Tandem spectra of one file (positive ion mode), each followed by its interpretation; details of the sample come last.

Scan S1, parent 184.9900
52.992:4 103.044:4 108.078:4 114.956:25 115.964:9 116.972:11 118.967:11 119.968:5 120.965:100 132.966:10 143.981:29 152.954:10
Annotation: Reads as inorganic or metal-containing ion. It comes off at 675 s.

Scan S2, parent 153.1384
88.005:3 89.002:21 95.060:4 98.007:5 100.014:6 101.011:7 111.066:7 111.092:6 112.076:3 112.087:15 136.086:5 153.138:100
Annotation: Best ion formula, uncertain: C9H17N2+. This scan alone may not settle the call. It comes off at 676 s.

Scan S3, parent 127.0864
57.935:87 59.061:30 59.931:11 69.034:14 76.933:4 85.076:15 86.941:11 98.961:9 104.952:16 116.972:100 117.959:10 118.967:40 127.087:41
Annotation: Likely formula C6H10N2O ([M+H]+, ion C6H11N2O+). Some main peaks are unassigned, so the spectrum may be mixed. It comes off at 681 s.

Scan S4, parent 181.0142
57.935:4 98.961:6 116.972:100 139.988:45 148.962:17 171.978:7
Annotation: Reads as inorganic or metal-containing ion. It comes off at 682 s.

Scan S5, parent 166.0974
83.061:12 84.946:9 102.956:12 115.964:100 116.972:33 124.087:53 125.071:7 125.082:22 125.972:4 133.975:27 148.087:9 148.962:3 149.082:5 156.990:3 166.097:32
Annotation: Composition C8H12N3O+; not identified further. This scan alone may not settle the call. Some main peaks are unassigned, so the spectrum may be mixed. It comes off at 691 s.

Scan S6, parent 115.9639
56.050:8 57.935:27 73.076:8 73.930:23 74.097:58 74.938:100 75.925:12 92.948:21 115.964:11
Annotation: Reads as inorganic or metal-containing ion. It comes off at 694 s.

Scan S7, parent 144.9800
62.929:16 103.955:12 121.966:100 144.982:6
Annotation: Reads as inorganic or metal-containing ion. This scan alone may not settle the call. It comes off at 696 s.

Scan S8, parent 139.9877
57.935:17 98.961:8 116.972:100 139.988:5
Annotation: Reads as inorganic or metal-containing ion. It comes off at 697 s.

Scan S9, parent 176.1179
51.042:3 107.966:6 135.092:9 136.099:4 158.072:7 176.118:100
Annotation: Best ion formula, uncertain: C10H14N3+. It comes off at 698 s.

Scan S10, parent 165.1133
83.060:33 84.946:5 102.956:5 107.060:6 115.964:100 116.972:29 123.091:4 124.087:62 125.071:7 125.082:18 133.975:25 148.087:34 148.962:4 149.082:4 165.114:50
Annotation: Best ion formula, uncertain: C8H13N4+. It comes off at 699 s.

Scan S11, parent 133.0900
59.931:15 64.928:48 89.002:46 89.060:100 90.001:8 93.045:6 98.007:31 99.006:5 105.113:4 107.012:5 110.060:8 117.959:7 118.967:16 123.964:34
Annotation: Unknown. It comes off at 700 s.

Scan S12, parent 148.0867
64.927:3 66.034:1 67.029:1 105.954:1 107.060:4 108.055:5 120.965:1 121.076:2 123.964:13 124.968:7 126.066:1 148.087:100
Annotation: Best ion formula, uncertain: C8H10N3+. May be an in-source fragment. It comes off at 701 s.

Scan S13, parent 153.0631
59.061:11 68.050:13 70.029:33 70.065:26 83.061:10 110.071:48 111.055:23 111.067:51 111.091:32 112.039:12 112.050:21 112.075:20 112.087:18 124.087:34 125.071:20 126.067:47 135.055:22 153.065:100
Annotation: Low-mass fragments fit 112.050 C4H6N3O+, 111.067 C4H7N4+, 111.055 C5H7N2O+, 83.061 C4H7N2+, 70.065 C4H8N+, 70.029 C3H4NO+, 68.050 C4H6N+, 59.061 C2H7N2+. Often a marker: 70.065 (proline immonium); isomers are possible. It comes off at 701 s.

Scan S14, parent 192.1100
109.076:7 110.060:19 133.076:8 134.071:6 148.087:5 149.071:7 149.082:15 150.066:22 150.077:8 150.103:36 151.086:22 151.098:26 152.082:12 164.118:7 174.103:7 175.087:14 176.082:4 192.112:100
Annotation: Low-mass fragments fit 151.098 C7H11N4+, 150.103 C8H12N3+, 150.077 C6H8N5+, 149.082 C7H9N4+, 134.071 C7H8N3+, 110.060 C6H8NO+, 109.076 C6H9N2+. It comes off at 702 s.

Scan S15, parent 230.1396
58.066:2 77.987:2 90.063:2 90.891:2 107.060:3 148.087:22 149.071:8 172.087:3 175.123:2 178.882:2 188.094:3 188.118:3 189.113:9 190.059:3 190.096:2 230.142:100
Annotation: Neutral losses: C3H6 to 188.094. Low-mass fragments fit 148.087 C8H10N3+, 107.060 C6H7N2+. It comes off at 703 s.

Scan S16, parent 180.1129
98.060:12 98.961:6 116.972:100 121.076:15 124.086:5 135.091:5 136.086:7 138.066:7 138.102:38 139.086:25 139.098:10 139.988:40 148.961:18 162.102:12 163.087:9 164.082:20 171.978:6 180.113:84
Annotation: Likely formula C9H13N3O ([M+H]+, ion C9H14N3O+). It comes off at 703 s.

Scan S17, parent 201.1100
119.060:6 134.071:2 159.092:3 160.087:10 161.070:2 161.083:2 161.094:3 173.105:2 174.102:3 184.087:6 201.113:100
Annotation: Low-mass fragments fit 134.071 C7H8N3+, 119.060 C7H7N2+. It comes off at 704 s.

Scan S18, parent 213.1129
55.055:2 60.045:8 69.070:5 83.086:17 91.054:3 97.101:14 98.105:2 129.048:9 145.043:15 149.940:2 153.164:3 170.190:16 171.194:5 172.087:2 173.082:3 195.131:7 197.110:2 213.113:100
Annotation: Reads as inorganic or metal-containing ion. This scan alone may not settle the call. It comes off at 705 s.

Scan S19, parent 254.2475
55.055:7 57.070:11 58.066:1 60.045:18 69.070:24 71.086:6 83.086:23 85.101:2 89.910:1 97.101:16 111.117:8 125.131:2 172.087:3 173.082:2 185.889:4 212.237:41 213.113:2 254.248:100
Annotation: Likely formula C16H31NO ([M+H]+, ion C16H32NO+). It comes off at 705 s.
Fragment ions: 55.055 C4H7+ | 57.070 C4H9+ | 60.045 C2H6NO+ | 69.070 C5H9+ | 71.086 C5H11+ | 83.086 C6H11+ | 85.101 C6H13+ | 97.101 C7H13+ | 111.117 C8H15+ | 212.237 C14H30N+ | 254.248 precursor

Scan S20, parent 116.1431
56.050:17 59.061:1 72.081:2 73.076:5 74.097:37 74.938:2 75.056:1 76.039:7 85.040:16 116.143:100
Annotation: Likely formula C7H17N ([M+H]+, ion C7H18N+). It comes off at 705 s.

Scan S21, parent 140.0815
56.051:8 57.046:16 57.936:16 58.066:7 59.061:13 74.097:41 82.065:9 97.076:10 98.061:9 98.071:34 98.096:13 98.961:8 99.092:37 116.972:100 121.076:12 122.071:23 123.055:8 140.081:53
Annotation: Neutral losses: H2O to 122.071, C2H2O to 98.071, HNCO to 97.076. Low-mass fragments fit 123.055 C6H7N2O+, 122.071 C6H8N3+, 98.071 C4H8N3+, 97.076 C5H9N2+, 82.065 C5H8N+. It comes off at 705 s.

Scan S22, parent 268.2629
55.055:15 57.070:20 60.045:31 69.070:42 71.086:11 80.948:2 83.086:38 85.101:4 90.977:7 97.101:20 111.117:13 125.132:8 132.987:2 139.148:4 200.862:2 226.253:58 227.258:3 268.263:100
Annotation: Best ion formula, uncertain: C17H34NO+. It comes off at 705 s.
Fragment ions: 55.055 C4H7+ | 57.070 C4H9+ | 60.045 C2H6NO+ | 69.070 C5H9+ | 71.086 C5H11+ | 83.086 C6H11+ | 85.101 C6H13+ | 97.101 C7H13+ | 111.117 C8H15+ | 125.132 C9H17+ | 139.148 C10H19+ | 226.253 C15H32N+ | 268.263 precursor

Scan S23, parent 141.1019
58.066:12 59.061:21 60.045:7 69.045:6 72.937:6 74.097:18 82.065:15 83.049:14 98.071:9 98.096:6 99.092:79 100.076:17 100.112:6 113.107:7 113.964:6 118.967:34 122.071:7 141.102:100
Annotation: Likely formula C7H12N2O ([M+H]+, ion C7H13N2O+). It comes off at 706 s.
Fragment ions: 58.066 C3H8N+ | 59.061 C2H7N2+ | 60.045 C2H6NO+ | 69.045 C3H5N2+ | 74.097 C4H12N+ | 82.065 C5H8N+ | 83.049 C5H7O+ | 98.096 C6H12N+ | 99.092 C5H11N2+ | 100.076 C5H10NO+ | 113.107 C6H13N2+ | 141.102 precursor

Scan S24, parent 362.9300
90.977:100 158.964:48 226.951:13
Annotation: Likely salt cluster ion: C2H9O10SNa6+. It comes off at 706 s.

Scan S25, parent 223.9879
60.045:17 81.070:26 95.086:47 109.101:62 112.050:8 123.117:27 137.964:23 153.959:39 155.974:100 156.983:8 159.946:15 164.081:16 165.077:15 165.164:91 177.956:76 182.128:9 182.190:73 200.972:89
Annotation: Reads as inorganic or metal-containing ion. It comes off at 706 s.

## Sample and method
Instrument: Q Exactive
Run type: blank
Title: ABX 3D Mouse Plates 22-28
